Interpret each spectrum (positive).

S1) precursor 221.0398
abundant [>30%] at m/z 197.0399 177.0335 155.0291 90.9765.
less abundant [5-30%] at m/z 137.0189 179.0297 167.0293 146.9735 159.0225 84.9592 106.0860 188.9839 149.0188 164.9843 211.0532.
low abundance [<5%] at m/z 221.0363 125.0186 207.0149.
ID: Precursor loses C2H2O to 179.0297. No formula scored well. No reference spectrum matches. Observed at 449 s.

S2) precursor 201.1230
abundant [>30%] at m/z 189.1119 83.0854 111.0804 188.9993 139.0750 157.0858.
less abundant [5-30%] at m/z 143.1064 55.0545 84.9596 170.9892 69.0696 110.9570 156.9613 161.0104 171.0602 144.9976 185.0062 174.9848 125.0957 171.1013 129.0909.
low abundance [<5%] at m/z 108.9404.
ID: No formula scored well. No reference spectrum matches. Observed at 454 s.

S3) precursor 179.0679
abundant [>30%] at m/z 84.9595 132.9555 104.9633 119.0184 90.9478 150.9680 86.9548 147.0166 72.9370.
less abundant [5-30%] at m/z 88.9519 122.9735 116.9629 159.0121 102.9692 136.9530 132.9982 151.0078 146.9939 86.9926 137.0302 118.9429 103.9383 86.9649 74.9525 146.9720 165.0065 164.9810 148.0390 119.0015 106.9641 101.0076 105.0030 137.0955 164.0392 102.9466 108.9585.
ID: No formula scored well. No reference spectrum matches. Observed at 456 s.

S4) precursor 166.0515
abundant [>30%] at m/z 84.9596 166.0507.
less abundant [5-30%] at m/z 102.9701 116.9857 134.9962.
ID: Probably not a sample metabolite as such: calcium adduct ion, CaC2H12N3O3+. (p = 0.59). Observed at 462 s.

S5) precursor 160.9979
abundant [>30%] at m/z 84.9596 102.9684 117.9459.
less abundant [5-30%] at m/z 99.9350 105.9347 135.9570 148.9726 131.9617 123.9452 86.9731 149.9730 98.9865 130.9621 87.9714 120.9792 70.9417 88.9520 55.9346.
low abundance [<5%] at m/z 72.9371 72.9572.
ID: Likely inorganic or metal-containing ion. (p = 0.80). Observed at 463 s.

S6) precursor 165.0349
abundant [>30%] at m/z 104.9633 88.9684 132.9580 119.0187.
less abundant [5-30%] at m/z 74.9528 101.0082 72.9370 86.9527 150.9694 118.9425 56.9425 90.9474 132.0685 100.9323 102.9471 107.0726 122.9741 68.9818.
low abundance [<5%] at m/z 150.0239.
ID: Likely inorganic or metal-containing ion. (p = 0.80). Observed at 464 s.

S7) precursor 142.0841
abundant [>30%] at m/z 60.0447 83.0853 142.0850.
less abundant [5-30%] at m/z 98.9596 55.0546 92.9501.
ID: No formula scored well. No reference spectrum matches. Observed at 470 s.

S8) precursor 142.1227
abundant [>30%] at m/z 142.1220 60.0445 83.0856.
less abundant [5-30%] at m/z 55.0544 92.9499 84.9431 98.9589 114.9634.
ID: C8H16NO+; most likely C8H15NO as [M+H]+. No structure assigned. (p = 0.89). Observed at 471 s.
Chance of each structure for C8H15NO [M+H]+: N-Cyclohexylacetamide, CC(=O)NC1CCCCC1, p=0.47; something else, p=0.53
Peak formulas, by exact mass: 142.1220 = C8H16NO+ (precursor); 83.0856 = C6H11+ loss of C2H5NO; 60.0445 = C2H6NO+ loss of C6H10; 55.0544 = C4H7+ loss of C4H9NO

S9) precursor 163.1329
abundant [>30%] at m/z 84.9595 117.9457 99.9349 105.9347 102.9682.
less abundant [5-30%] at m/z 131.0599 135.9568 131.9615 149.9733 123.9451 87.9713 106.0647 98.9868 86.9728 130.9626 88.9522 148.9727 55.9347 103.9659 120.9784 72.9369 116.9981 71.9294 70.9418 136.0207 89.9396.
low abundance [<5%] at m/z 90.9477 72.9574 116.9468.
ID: Likely inorganic or metal-containing ion. (p = 0.80). Observed at 481 s.

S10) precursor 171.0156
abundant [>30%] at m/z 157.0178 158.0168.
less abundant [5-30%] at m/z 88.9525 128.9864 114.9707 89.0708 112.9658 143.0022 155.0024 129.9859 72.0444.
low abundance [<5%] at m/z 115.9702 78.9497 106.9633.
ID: No formula scored well. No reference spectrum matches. Observed at 483 s.

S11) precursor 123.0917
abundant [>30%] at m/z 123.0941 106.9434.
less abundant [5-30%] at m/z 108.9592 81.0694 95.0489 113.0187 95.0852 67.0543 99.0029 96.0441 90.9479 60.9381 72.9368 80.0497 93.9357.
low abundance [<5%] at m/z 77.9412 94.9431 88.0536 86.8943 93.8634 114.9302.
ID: Precursor loses H2O + NH3 to 88.0536. No formula scored well. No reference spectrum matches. Observed at 499 s.

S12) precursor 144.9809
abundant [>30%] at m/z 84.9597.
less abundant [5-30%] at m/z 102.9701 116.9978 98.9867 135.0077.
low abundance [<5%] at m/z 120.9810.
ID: Likely inorganic or metal-containing ion. (p = 0.80). Observed at 506 s.

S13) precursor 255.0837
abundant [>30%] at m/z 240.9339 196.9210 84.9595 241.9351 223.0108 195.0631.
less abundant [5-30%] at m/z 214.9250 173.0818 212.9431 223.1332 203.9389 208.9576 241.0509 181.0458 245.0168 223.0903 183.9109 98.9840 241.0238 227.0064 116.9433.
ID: Precursor loses C2H4O2 to 195.0631. No formula scored well. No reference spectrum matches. Observed at 535 s.

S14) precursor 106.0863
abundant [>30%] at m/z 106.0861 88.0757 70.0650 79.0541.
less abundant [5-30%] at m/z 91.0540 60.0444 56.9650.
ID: Tentatively Diethanolamine, OCCNCCO (C4H11NO2, [M+H]+). (p = 0.56). Observed at 541 s.
Chance of each structure for C4H11NO2 [M+H]+: Diethanolamine, OCCNCCO, p=0.56; something else, p=0.44
Peak formulas, by exact mass: 106.0861 = C4H12NO2+ (precursor); 88.0757 = C4H10NO+ loss of H2O; 70.0650 = C4H8N+ loss of 2 H2O; 60.0444 = C2H6NO+ loss of C2H6O

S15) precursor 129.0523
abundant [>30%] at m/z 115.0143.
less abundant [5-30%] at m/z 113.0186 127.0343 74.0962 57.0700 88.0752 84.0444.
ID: Probably not a sample metabolite as such: magnesium adduct ion, MgC6H10Na+. (p = 0.62). Observed at 543 s.

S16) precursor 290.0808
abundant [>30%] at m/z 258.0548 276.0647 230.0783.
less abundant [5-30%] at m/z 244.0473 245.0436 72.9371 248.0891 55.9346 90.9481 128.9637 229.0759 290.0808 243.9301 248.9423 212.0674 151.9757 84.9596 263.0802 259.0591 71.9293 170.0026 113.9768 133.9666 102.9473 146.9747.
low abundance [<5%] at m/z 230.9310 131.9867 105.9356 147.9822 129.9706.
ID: Probably not a sample metabolite as such: iron adduct ion, FeC11H22O5+. (p = 0.82). Observed at 552 s.

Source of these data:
Organism or sample type: Mus musculus
Mass spectrometer: Q Exactive HF
This injection: material: pancreatic islets
Study: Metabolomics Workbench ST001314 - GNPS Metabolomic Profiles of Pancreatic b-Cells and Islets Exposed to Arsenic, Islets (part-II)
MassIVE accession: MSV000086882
